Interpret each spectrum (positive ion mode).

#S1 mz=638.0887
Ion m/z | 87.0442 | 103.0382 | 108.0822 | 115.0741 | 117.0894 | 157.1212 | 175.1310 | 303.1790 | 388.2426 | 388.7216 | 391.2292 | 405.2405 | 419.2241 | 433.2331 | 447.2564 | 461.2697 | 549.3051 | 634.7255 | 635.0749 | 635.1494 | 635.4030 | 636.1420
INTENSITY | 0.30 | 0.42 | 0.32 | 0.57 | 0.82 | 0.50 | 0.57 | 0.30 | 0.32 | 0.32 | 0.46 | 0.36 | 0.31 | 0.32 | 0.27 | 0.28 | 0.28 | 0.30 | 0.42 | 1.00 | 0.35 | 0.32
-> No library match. Formula: undetermined. Low-mass fragments fit 108.0822 C7H10N+, 103.0382 C4H7O3+, 87.0442 C4H7O2+. Observed at 9.5 min.

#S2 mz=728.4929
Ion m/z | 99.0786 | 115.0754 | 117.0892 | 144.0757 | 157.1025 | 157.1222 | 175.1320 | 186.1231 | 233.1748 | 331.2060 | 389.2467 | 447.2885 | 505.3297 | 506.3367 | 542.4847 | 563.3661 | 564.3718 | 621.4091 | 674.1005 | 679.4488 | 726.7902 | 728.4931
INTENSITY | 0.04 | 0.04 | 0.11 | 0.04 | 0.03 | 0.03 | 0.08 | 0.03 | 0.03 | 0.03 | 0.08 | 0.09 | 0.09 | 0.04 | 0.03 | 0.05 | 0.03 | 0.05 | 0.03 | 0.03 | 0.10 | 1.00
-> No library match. Formula: undetermined. Low-mass fragments fit 157.1025 C12H13+, 144.0757 C5H10N3O2+. Observed at 9.6 min.

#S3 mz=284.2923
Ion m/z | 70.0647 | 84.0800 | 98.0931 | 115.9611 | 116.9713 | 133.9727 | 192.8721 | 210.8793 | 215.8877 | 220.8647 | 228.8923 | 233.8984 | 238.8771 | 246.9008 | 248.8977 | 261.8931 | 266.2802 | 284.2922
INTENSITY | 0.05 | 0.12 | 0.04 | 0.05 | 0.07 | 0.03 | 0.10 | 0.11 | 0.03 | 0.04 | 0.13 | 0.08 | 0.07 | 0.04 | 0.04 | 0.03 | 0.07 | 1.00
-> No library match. Formula: undetermined. Neutral losses: H2O to 266.2802. Low-mass fragments fit 84.0800 C5H10N+, 70.0647 C4H8N+. Commonly read as 84.0800 (lysine or pipecolate immonium), 70.0647 (proline immonium), though other structures fit. Observed at 9.7 min.

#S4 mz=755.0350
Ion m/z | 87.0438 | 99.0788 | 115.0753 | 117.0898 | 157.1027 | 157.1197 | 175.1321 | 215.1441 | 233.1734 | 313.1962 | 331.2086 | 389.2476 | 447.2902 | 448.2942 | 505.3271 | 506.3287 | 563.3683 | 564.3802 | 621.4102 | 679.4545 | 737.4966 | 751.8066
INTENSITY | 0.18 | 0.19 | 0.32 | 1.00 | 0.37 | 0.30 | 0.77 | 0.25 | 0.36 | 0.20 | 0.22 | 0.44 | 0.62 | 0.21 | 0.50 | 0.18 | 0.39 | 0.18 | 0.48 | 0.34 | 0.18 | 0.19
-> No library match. Formula: undetermined. Low-mass fragments fit 87.0438 C4H7O2+. Observed at 9.8 min.

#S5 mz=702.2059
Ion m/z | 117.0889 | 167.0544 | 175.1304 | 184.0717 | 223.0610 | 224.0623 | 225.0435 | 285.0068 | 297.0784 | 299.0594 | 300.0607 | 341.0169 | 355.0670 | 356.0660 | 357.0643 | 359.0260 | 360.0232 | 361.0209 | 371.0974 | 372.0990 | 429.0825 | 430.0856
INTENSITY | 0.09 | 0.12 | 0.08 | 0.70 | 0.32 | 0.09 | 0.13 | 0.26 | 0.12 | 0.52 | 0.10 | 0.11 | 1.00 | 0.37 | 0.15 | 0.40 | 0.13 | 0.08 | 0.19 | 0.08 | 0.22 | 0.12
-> Reads as siloxane background ion. Observed at 9.9 min.

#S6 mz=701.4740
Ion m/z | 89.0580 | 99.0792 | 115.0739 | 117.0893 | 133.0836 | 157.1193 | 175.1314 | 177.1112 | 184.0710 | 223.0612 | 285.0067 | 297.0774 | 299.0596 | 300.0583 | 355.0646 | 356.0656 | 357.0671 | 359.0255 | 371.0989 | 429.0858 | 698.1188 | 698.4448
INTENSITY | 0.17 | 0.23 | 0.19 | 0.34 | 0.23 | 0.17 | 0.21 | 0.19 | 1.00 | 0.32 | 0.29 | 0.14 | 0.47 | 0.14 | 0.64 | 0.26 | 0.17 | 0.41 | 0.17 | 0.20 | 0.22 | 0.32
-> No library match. Formula: undetermined. Observed at 9.9 min.

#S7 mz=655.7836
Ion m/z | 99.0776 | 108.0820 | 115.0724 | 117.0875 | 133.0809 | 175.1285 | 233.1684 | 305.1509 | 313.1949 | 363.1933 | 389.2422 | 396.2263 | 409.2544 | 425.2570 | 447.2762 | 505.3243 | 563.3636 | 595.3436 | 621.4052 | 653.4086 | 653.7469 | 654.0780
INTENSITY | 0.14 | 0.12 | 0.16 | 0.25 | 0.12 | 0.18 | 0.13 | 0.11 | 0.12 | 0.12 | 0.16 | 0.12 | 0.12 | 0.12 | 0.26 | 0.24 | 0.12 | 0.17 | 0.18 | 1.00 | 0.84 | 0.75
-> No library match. Formula: undetermined. Low-mass fragments fit 108.0820 C7H10N+. Observed at 10.1 min.

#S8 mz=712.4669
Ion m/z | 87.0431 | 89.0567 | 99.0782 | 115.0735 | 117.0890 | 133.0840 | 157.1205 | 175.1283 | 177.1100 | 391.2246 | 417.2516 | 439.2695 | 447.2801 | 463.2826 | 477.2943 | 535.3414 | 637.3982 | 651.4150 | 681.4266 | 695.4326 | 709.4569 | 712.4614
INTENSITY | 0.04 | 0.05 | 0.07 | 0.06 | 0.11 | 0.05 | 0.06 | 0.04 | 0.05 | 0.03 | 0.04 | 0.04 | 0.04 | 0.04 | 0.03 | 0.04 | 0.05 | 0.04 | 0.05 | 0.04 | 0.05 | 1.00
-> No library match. Formula: undetermined. Neutral losses: CH5N to 681.4266. Low-mass fragments fit 87.0431 C4H7O2+. Observed at 10.4 min.

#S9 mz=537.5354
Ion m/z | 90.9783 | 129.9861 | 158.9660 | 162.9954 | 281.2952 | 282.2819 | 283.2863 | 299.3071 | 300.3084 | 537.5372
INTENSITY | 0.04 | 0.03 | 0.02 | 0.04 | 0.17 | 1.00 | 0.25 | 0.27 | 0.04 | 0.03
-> Fragments: 299.3071 C18H39N2O+, 282.2819 C18H36NO+. [M+H]+ of C34H68N2O2; a weak lead is N-[2-(hexadecanoylamino)ethyl]hexadecanamide, CCCCCCCCCCCCCCCC(=O)NCCNC(=O)CCCCCCCCCCCCCCC or something close to it. Class: Fatty Acyls. Observed at 11.9 min.
Chance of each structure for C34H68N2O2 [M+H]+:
  N-[2-(hexadecanoylamino)ethyl]hexadecanamide, CCCCCCCCCCCCCCCC(=O)NCCNC(=O)CCCCCCCCCCCCCCC, p=0.68
  none of these, p=0.32

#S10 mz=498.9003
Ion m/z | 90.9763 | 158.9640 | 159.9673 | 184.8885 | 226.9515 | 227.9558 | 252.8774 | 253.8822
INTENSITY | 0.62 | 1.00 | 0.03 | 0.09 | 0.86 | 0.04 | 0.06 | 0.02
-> Reads as salt cluster ion (C7H3O10F6Na6+). Observed at 12.3 min.

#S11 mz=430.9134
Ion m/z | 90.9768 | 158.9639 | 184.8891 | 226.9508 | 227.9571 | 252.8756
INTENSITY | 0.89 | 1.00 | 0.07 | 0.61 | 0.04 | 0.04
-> Reads as inorganic or metal-containing ion. Observed at 12.3 min.

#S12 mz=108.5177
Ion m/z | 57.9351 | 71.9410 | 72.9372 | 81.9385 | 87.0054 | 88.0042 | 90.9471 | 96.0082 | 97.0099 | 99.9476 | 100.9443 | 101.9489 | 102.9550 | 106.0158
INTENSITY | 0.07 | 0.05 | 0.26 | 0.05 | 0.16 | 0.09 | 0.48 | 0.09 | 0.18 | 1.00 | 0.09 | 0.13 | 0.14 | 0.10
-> Reads as inorganic or metal-containing ion. A better scan would help confirm this. Observed at 12.4 min.

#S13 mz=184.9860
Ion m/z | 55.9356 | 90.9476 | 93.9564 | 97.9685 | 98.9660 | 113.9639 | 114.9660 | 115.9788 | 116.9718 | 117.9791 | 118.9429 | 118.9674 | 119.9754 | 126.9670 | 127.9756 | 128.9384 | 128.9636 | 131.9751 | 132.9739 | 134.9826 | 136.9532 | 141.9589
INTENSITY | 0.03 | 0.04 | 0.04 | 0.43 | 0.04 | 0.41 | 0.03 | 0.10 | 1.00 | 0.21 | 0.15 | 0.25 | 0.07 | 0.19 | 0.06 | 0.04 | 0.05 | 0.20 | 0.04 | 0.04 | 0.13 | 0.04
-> Reads as inorganic or metal-containing ion. Observed at 12.4 min.

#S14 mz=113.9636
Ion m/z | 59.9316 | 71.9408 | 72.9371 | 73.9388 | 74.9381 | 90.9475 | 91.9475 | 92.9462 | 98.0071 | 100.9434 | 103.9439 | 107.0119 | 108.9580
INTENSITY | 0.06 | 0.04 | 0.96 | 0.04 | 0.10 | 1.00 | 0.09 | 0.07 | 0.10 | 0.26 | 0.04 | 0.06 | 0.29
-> Reads as inorganic or metal-containing ion. Observed at 12.4 min.

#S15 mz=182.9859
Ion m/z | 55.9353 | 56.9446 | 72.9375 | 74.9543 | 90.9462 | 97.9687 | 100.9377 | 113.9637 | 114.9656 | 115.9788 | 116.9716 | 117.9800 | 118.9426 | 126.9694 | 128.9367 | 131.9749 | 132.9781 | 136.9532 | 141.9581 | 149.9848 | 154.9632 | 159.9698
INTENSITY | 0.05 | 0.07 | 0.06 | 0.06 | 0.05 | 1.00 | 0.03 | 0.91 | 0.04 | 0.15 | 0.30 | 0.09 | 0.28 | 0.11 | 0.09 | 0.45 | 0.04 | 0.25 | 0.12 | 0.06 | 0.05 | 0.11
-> Reads as inorganic or metal-containing ion. Observed at 12.4 min.

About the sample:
Sample origin: Rattus norvegicus
Mass spectrometer: impact
Study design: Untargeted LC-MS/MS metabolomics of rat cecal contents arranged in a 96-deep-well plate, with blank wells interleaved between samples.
Preparation in this study: Cecal contents weighed and extracted with added solvent in deep-well plate; C18 reversed-phase UHPLC, Bruker maXis Impact, positive mode LC-MS/MS.
Material: cecal content
Method: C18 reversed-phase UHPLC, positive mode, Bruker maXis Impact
